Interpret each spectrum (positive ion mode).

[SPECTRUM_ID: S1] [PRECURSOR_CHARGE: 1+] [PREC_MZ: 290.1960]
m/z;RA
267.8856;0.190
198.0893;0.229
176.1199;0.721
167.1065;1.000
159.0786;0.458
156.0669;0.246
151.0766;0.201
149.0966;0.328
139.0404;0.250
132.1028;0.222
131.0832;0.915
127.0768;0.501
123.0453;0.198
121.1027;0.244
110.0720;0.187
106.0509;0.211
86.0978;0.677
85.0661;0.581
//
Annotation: Best ion formula, uncertain: C14H28NO5+. It comes off at 51 s.

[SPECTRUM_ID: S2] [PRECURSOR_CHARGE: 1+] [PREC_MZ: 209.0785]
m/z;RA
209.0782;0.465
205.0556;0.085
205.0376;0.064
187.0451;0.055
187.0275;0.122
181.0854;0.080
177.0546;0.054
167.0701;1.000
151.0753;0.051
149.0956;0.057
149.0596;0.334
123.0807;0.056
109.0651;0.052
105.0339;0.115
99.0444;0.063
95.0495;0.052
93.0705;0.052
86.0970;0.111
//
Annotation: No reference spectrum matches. No confident formula. Fragments with one fitting formula: 149.0956 C10H13O+, 109.0651 C7H9O+, 99.0444 C5H7O2+, 95.0495 C6H7O+. It comes off at 54 s.

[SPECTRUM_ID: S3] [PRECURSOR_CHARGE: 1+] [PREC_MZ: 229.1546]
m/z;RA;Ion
229.1545;0.226;C11H21N2O3+ (precursor)
203.0223;0.058;
193.0862;0.037;
183.0289;0.068;
170.0892;0.050;
169.0859;0.415;C9H13O3+ (loss of C2H8N2)
168.0740;0.135;
167.0702;1.000;
165.0182;0.041;
152.0788;0.037;
151.0753;0.290;C9H11O2+ (loss of C2H10N2O)
133.0650;0.046;C9H9O+ (loss of C2H12N2O2)
126.0915;0.082;C7H12NO+ (loss of C4H9NO2)
125.0598;0.122;C7H9O2+ (loss of C4H12N2O)
123.0807;0.062;
116.0708;0.264;C5H10NO2+ (loss of C6H11NO)
86.0969;0.294;C5H12N+ (loss of C6H9NO3)
84.0813;0.037;
//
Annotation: Likely formula C11H20N2O3 ([M+H]+, ion C11H21N2O3+). Likely class: Carboxylic acids and derivatives. It comes off at 54 s.

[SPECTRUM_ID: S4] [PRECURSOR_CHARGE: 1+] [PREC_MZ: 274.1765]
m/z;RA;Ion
274.1784;0.028;C12H24N3O4+ (precursor)
252.9857;0.061;
247.0144;0.027;
230.1240;0.057;
229.1179;0.417;C10H17N2O4+ (loss of C2H7N)
229.0056;0.075;
203.0255;0.098;
186.1150;0.054;
185.0145;0.053;
170.0896;0.126;
169.0858;1.000;C9H13O3+ (loss of C3H11N3O)
168.1039;0.045;
153.0929;0.056;
152.0805;0.046;
151.0752;0.314;C9H11O2+ (loss of C3H13N3O2)
129.1038;0.082;
125.0596;0.082;C7H9O2+ (loss of C5H15N3O2)
86.0976;0.039;
//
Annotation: Best ion formula, uncertain: C12H24N3O4+. A better scan would help confirm this. It comes off at 54 s.
Structure candidates for C12H23N3O4 [M+H]+, most likely first: COC(=O)C(CCC(N)=O)NC(=O)C(N)CC(C)C (in silico) (0.08); CCC(C)C(N)C(=O)NC(CCC(N)=O)C(=O)OC (in silico) (0.03); not listed (0.89)

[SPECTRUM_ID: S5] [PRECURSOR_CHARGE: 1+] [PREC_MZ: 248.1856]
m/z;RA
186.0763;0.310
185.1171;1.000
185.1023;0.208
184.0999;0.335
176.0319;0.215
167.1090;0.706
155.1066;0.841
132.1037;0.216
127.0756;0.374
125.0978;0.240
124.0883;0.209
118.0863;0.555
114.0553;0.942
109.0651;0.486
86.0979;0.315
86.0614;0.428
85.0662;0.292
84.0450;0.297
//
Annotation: Ion formula C12H26NO4+; adduct and structure open. It comes off at 50 s.

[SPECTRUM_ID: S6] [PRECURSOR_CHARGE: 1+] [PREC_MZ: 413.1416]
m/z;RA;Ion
413.1413;1.000;C17H26NaO10+ (precursor)
383.1380;0.006;
382.1265;0.005;
252.0954;0.022;
251.0884;0.143;C11H16NaO5+ (loss of C6H10O5)
250.0807;0.075;C11H15NaO5+•
226.0709;0.014;
189.0548;0.040;C11H9O3+
185.0443;0.027;C8H9O5+
110.0727;0.007;
91.9246;0.005;
84.0819;0.007;
83.0613;0.005;
//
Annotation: Tentatively COc1cc(CC(O)CO)cc(OC)c1OC1OC(CO)C(O)C(O)C1O or a related isomer (C17H26O10, [M+Na]+). It comes off at 52 s.
Structure candidates for C17H26O10 [M+Na]+, most likely first: COc1cc(CC(O)CO)cc(OC)c1OC1OC(CO)C(O)C(O)C1O (0.61); not listed (0.39)

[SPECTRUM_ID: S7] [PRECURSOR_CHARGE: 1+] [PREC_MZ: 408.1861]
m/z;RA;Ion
229.1067;0.102;C11H17O5+ (loss of C6H13NO5)
212.1032;0.020;
211.0964;0.158;C11H15O4+ (loss of C6H15NO6)
193.0859;0.056;C11H13O3+
181.0860;0.027;
168.0736;0.121;
167.0702;1.000;C9H11O3+
85.0289;0.024;
//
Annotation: Tentatively COc1cc(CC(O)CO)cc(OC)c1OC1OC(CO)C(O)C(O)C1O or a related isomer (C17H26O10, [M+NH4]+). It comes off at 53 s.
Structure candidates for C17H26O10 [M+NH4]+, most likely first: COc1cc(CC(O)CO)cc(OC)c1OC1OC(CO)C(O)C(O)C1O (0.53); Todatriol glucoside, COc1cc(CC(O)COC2OC(CO)C(O)C(O)C2O)cc(O)c1OC (0.10); COc1cc(CC(O)COC2OC(CO)C(O)C(O)C2O)cc(OC)c1O (0.06); not listed (0.31)

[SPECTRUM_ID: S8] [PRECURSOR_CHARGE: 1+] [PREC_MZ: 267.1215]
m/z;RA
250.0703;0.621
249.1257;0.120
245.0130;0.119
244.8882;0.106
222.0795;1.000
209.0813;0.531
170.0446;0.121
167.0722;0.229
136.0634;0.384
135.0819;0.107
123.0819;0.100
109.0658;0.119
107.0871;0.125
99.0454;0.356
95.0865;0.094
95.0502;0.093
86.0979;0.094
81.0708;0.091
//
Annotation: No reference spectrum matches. No confident formula. It comes off at 51 s.

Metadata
Listed for the study as a whole: Homo sapiens, environmental samples
Mass spectrometer: Orbitrap (Q-Exactive)
Preparation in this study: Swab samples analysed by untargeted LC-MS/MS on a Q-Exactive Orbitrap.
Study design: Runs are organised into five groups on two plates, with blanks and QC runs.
Sample metadata: material: swab
Accession: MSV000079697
